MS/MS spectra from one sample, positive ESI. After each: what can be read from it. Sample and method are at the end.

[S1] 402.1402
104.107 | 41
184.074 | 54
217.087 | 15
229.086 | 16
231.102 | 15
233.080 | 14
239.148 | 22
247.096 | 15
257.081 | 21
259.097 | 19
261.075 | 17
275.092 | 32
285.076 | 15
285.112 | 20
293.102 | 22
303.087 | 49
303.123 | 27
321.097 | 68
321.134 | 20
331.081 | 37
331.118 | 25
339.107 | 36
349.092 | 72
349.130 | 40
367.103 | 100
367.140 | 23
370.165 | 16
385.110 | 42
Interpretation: Mass differences fit H2O + NH3 to 367.103. Tentative formulas, best first: C17H24NO10+, score 0.66. Assuming C17H24NO10+: main product ions: 367.103 C17H19O9+, 349.092 C17H17O8+, 339.107 C16H19O8+, 331.081 C17H15O7+, 321.097 C16H17O7+, 303.087 C16H15O6+, 293.102 C15H17O6+, 285.076 C16H13O5+, 275.092 C15H15O5+, 261.075 C14H13O5+, 259.097 C15H15O4+, 257.081 C15H13O4+, 247.096 C14H15O4+, 233.080 C13H13O4+, 231.102 C14H15O3+, 229.086 C14H13O3+, 217.087 C13H13O3+. Observed at 43 s.

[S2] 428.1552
97.029 | 15 (C5H5O2+)
111.044 | 18 (C6H7O2+)
184.074 | 13 (C9H12O4+•)
197.096 | 15 (C14H13O+)
213.091 | 16 (C14H13O2+)
239.106 | 13 (C16H15O2+)
241.087 | 12
255.102 | 17 (C16H15O3+)
257.082 | 16
283.098 | 24 (C17H15O4+)
285.113 | 17 (C17H17O4+)
287.092 | 15 (C16H15O5+)
301.108 | 28 (C17H17O5+)
311.091 | 19 (C18H15O5+)
319.119 | 16
329.103 | 51 (C18H17O6+)
329.140 | 14
347.077 | 17 (C17H15O8+)
347.114 | 59 (C18H19O7+)
357.097 | 31 (C19H17O7+)
357.134 | 12
365.126 | 33
375.109 | 68 (C19H19O8+)
375.146 | 19
392.099 | 12
393.081 | 25
393.122 | 100
411.135 | 64
Interpretation: Ion formula probably C19H26NO10+. The call may need more than this one scan. Observed at 130 s.

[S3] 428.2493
87.044 | 16 (C4H7O2+)
89.060 | 23 (C4H9O2+)
99.044 | 5 (C5H7O2+)
103.039 | 47 (C4H7O3+)
117.055 | 5 (C5H9O3+)
129.091 | 5 (C7H13O2+)
133.086 | 17 (C6H13O3+)
141.091 | 100 (C8H13O2+)
147.065 | 4 (C6H11O4+)
269.118 | 5
283.133 | 5
287.128 | 6
301.144 | 7
305.139 | 4
311.128 | 4
315.123 | 6
319.154 | 4
329.138 | 11
333.133 | 6
347.149 | 15
351.144 | 5
357.133 | 7
365.160 | 9
375.144 | 16
375.182 | 5
393.155 | 20
393.195 | 4
411.168 | 10
Interpretation: C18H38NO10+; most likely C18H34O10 as [M+NH4]+. No structure assigned. Observed at 307 s.

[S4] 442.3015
89.060 | 49 (C4H9O2+)
97.101 | 4 (C7H13+)
99.044 | 10 (C5H7O2+)
101.060 | 24 (C5H9O2+)
107.086 | 4
125.096 | 8 (C8H13O+)
133.086 | 30 (C6H13O3+)
169.123 | 100 (C10H17O2+)
177.112 | 10 (C8H17O4+)
283.175 | 20 (C12H27O7+)
301.144 | 3
315.160 | 3
329.138 | 3
333.170 | 3
343.154 | 4
343.191 | 3
347.149 | 4
361.164 | 6
371.148 | 3
371.186 | 3
379.176 | 5
389.159 | 6
389.198 | 4
393.154 | 3
407.170 | 10
407.210 | 3
407.265 | 5 (C20H39O8+)
425.182 | 5
Interpretation: C20H44NO9+; most likely C20H40O9 as [M+NH4]+. No structure assigned. A better scan would help confirm this. Observed at 371 s.

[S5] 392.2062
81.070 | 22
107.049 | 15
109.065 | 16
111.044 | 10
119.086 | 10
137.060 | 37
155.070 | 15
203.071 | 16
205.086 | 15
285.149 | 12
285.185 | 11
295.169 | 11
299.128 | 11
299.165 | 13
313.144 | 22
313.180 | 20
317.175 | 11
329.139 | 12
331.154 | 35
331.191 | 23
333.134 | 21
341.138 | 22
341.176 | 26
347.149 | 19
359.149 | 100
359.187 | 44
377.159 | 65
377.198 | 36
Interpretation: Likely metal adduct ion. Observed at 429 s.

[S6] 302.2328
81.070 | 32 (C6H9+)
93.070 | 31 (C7H9+)
95.086 | 56 (C7H11+)
99.044 | 87 (C5H7O2+)
105.070 | 35 (C8H9+)
107.086 | 39 (C8H11+)
109.101 | 40 (C8H13+)
119.086 | 31 (C9H11+)
133.101 | 45 (C10H13+)
145.101 | 59 (C11H13+)
175.112 | 44
175.148 | 49 (C13H19+)
189.128 | 39 (C13H17O+)
203.107 | 37
205.123 | 37
207.139 | 41 (C13H19O2+)
210.186 | 44 (C13H24NO+)
213.091 | 37
221.118 | 47
228.196 | 61 (C13H26NO2+)
231.102 | 100
235.133 | 44
249.113 | 31
253.144 | 47
267.159 | 41
270.076 | 32
284.168 | 30
285.206 | 30 (C16H29O4+)
Interpretation: Ion formula probably C16H32NO4+. Observed at 453 s.

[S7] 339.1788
81.070 | 9 (C6H9+)
93.070 | 8 (C7H9+)
95.086 | 12 (C7H11+)
105.070 | 9 (C8H9+)
107.086 | 13 (C8H11+)
109.065 | 10 (C7H9O+)
109.101 | 9 (C8H13+)
119.049 | 11 (C8H7O+)
119.086 | 11 (C9H11+)
121.101 | 15 (C9H13+)
123.081 | 10 (C8H11O+)
131.086 | 8 (C10H11+)
139.112 | 16 (C9H15O+)
140.115 | 18
145.101 | 9 (C11H13+)
149.096 | 8 (C10H13O+)
151.076 | 8 (C9H11O2+)
161.096 | 8 (C11H13O+)
171.138 | 10 (C10H19O2+)
172.142 | 18
237.111 | 8 (C11H18NaO4+)
243.139 | 8 (C16H19O2+)
245.117 | 8
261.150 | 8
275.165 | 7
303.160 | 13
322.174 | 16
339.179 | 100 (precursor)
Interpretation: C16H28NaO6+; most likely C16H28O6 as [M+Na]+. No structure assigned. Another ion of the same compound would help confirm this. Observed at 503 s.

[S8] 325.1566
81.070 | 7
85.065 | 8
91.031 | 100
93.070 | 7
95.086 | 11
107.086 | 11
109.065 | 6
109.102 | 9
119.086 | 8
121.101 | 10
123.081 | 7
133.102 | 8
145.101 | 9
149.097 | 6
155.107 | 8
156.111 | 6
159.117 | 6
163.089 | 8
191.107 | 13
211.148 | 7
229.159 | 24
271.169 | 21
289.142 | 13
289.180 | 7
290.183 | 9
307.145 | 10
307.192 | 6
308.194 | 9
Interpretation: By mass alone: 159.117 C12H15+, 155.107 C9H15O2+, 149.097 C10H13O+, 145.101 C11H13+, 133.102 C10H13+, 123.081 C8H11O+, 121.101 C9H13+, 119.086 C9H11+, 109.102 C8H13+, 109.065 C7H9O+, 107.086 C8H11+, 95.086 C7H11+, 93.070 C7H9+, 85.065 C5H9O+, 81.070 C6H9+. Tentative formulas, best first: C17H26O4P+, score 0.33. Observed at 546 s.

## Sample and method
Source given for the study: Ocean Environmental Samples
Mass spectrometer: Q Exactive
Sample: method: Q Exactive
Project: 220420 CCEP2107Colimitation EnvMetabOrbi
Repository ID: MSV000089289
